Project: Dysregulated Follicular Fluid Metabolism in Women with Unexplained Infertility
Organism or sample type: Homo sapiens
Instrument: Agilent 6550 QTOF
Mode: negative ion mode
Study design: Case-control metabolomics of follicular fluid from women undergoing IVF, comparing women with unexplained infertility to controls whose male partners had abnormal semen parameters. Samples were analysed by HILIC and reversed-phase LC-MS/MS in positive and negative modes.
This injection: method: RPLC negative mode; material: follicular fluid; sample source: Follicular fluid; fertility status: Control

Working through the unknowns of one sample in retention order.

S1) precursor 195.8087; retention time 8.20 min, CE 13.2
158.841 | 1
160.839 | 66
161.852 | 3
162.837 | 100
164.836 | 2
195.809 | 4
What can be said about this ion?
Reads as inorganic or metal-containing ion. Confidence 0.80.

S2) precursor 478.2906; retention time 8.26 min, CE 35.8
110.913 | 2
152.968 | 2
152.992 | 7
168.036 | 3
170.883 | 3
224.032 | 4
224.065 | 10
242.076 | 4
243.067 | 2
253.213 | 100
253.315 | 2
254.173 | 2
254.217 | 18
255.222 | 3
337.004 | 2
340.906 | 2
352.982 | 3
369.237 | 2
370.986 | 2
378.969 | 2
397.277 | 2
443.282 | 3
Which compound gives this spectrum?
Tentative composition C23H45NO7P-. This scan alone may not settle the call. Some main peaks are unassigned, so the spectrum may be mixed.

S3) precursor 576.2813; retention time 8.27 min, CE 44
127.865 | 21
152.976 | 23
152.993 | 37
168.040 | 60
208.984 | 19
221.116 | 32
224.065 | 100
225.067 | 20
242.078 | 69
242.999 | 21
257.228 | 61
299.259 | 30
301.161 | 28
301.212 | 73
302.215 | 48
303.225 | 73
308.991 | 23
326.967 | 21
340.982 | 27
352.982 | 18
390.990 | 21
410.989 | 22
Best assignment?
Tentative composition C26H49ClNNaO7P-. This ion alone may not settle the call.

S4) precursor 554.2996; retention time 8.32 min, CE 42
152.981 | 2
152.994 | 3
168.039 | 4
224.031 | 2
224.066 | 9
242.081 | 3
242.963 | 1
277.212 | 6
278.175 | 1
279.230 | 100 "C18H31O2-"
280.234 | 21
281.236 | 2
314.982 | 1
364.975 | 1
498.289 | 1
What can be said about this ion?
A weak lead: LPC 18:2, C26H50NO7P, [M+Cl]-. This scan alone may not settle the call. Confidence 0.66.

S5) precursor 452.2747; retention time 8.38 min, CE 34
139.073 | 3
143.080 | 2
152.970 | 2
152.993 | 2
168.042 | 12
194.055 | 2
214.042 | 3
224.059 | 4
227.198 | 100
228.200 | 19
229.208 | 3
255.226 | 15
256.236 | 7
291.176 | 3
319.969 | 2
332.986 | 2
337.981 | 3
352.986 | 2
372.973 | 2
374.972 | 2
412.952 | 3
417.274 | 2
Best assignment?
Ion formula C21H43NO7P-; adduct and structure open. This scan alone may not settle the call. Some main peaks are unassigned, so the spectrum may be mixed.

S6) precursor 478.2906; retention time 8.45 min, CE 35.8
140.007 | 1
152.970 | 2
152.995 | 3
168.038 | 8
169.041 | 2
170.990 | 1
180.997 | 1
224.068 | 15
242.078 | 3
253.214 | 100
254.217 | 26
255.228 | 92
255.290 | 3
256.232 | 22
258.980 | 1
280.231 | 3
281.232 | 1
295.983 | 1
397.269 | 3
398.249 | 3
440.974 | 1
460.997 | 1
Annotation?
Ion C23H45NO7P-, likely [M-H]- of C23H46NO7P; structure open.

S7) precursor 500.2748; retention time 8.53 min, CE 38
139.996 | 3
140.010 | 4
152.982 | 3
152.994 | 9
168.040 | 8
196.036 | 9
214.008 | 1
214.047 | 2
224.065 | 14 "C5H16NNaO5P-"
227.199 | 33 "C14H27O2-"
228.201 | 7
231.130 | 1
242.077 | 4
250.994 | 2
259.242 | 1
277.210 | 4
279.230 | 100 "C18H31O2-"
287.998 | 1
303.182 | 1
303.227 | 9 "C18H32NaO2-"
304.983 | 2
314.981 | 1
What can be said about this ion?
Tentative composition C23H44NNaO7P-. This ion alone may not settle the call. Confidence 0.56.

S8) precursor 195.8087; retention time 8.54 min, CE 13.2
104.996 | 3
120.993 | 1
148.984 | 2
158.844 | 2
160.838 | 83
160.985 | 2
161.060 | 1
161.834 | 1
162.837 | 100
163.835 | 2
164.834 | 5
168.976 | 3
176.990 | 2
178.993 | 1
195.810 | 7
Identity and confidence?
Reads as inorganic or metal-containing ion. Confidence 0.80.

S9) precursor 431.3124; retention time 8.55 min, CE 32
129.092 | 6 "C7H13O2-"
152.984 | 3
161.990 | 3
193.967 | 3
242.986 | 5
255.203 | 4
260.946 | 3
278.954 | 4
306.976 | 3
313.216 | 3
324.933 | 5
324.981 | 3
331.224 | 100 "C21H31O3-"
332.225 | 28
332.994 | 4
346.972 | 4
350.984 | 3
372.994 | 4
374.986 | 3
411.985 | 3
412.982 | 3
431.316 | 8 "C27H43O4- precursor"
What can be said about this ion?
Tentative composition C27H43O4-. Likely class: Steroids and steroid derivatives. Confidence 0.67.

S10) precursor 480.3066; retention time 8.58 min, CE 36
152.991 | 2
168.040 | 3
224.066 | 6
255.231 | 100 "C16H31O2-"
255.294 | 1
256.232 | 14
257.221 | 1
258.233 | 1
Annotation?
Ion C23H47NO7P-, likely [M-H]- of C23H48NO7P; structure open. Likely class: Glycerophospholipids. Confidence 0.99.
Chance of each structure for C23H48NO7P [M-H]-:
  CCCCCCCCCCCCCCCC(=O)OCC(O)COP(=O)(O)OCCN(C)C, p=30%
  something else, p=70%

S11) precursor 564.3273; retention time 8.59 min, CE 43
126.929 | 2
152.991 | 4
168.042 | 5 "C4H11NO4P-"
174.076 | 2
174.949 | 2
193.988 | 1
204.988 | 2
224.042 | 2
224.068 | 13 "C7H15NO5P-"
242.060 | 2
242.074 | 2
243.071 | 2
246.969 | 2
268.183 | 2
279.229 | 100 "C18H31O2-"
280.233 | 22
281.241 | 3
310.977 | 2
330.940 | 2
361.966 | 2
428.967 | 2
438.976 | 2
Annotation?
A weak lead: LPC 18:2, C26H50NO7P, [M+HCOO]-. Confidence 0.53.

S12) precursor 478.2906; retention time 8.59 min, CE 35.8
152.993 | 2
168.041 | 5 "C4H11NO4P-"
224.067 | 8 "C7H15NO5P-"
242.077 | 1
253.214 | 8 "C16H29O2-"
254.218 | 2
255.230 | 100 "C16H31O2-"
256.233 | 18
What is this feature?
A weak lead: LPE 18:1, C23H46NO7P, [M-H]-. Confidence 0.50.

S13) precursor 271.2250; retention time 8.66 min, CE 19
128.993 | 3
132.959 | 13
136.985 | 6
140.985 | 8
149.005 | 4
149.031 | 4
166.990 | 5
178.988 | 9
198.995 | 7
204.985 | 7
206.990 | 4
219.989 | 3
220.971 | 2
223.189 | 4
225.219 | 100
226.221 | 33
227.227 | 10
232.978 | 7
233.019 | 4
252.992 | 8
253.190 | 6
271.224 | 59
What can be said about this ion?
Tentative composition C16H31O3-.

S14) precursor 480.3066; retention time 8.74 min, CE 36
152.992 | 3
168.021 | 1
168.041 | 6 "C4H11NO4P-"
224.065 | 8
242.070 | 2
255.231 | 100 "C16H31O2-"
255.293 | 3
256.232 | 20
257.231 | 2
What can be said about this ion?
Ion C23H47NO7P-, likely [M-H]- of C23H48NO7P; structure open. Likely class: Glycerophospholipids. Confidence 0.98.
Chance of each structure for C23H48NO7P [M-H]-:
  CCCCCCCCCCCCCCCC(=O)OCC(O)COP(=O)(O)OCCN(C)C, p=30%
  something else, p=70%

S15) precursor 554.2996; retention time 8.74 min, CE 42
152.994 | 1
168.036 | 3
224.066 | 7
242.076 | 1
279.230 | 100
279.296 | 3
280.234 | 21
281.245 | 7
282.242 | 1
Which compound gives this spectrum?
No confident match or formula.

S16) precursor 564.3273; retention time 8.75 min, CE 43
152.993 | 5
168.024 | 4
168.042 | 5 "C4H11NO4P-"
194.060 | 1
202.989 | 2
208.045 | 2
224.064 | 12
225.065 | 2
242.072 | 4
262.207 | 2
279.230 | 100 "C18H31O2-"
280.177 | 3
280.231 | 20
281.208 | 2
281.241 | 13
282.252 | 3
293.975 | 2
309.977 | 2
395.966 | 1
397.978 | 2
400.975 | 2
427.925 | 1
Identity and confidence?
A weak lead: LPC 18:2, C26H50NO7P, [M+HCOO]-. Confidence 0.53.

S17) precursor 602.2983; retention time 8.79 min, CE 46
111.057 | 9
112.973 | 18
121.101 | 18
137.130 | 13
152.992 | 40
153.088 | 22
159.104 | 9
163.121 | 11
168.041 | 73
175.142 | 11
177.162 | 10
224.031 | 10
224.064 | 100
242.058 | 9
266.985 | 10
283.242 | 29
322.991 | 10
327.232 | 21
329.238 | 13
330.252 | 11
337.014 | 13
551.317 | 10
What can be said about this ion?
No confident match or formula.

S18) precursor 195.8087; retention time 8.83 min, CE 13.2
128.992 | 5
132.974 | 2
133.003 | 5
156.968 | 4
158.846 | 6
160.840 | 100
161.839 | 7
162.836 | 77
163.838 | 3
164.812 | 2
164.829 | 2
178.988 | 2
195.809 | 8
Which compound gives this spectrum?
Reads as inorganic or metal-containing ion. Confidence 0.80.

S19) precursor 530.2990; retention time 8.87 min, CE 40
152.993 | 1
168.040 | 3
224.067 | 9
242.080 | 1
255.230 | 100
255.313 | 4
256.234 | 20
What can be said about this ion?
Formula candidates: C32H40N3O4- (score 0.13, explains 73%).

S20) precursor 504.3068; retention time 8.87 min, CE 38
119.909 | 1
152.990 | 6
168.040 | 9
224.062 | 7
225.061 | 2
234.981 | 1
242.067 | 1
261.216 | 2
279.229 | 100 "C18H31O2-"
280.193 | 1
280.234 | 26
281.246 | 45 "C18H33O2-"
282.249 | 6
283.222 | 2
340.983 | 1
352.987 | 2
354.979 | 1
444.996 | 1
Which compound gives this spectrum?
Ion C25H47NO7P-, likely [M-H]- of C25H48NO7P; structure open. Likely class: Glycerophospholipids. This scan alone may not settle the call. Confidence 0.92.
Chance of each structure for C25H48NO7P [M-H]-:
  CCCCCC=CCC=CCCCCCCCC(=O)OCC(O)COP(=O)(O)OCCN(C)C (in silico), p=12%
  CCCCCC=CCC=CCCCCCCCC(=O)OC(CO)COP(=O)(O)OCCN(C)C, p=12%
  something else, p=76%

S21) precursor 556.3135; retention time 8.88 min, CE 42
105.972 | 1
152.995 | 4
168.041 | 7
224.066 | 11
225.071 | 1
226.074 | 1
242.074 | 2
279.230 | 44 "C18H31O2-"
280.231 | 11
281.245 | 100 "C18H33O2-"
282.249 | 23
283.255 | 2
293.992 | 1
506.320 | 1
Annotation?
A weak lead: LPC 18:1, C26H52NO7P, [M+Cl]-. Confidence 0.66.

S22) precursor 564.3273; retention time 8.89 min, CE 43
112.080 | 2
130.974 | 2
152.989 | 8
168.023 | 2
168.038 | 3
224.065 | 14
226.073 | 2
243.039 | 2
264.942 | 2
279.230 | 100 "C18H31O2-"
280.232 | 24
281.245 | 58 "C18H33O2-"
282.251 | 11
309.985 | 3
328.964 | 3
335.929 | 3
360.002 | 2
367.099 | 2
371.248 | 2
401.989 | 2
449.056 | 2
519.027 | 2
Identity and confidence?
Tentative composition C27H51NO9P-. This spectrum alone may not be enough to confirm it. Confidence 0.72.
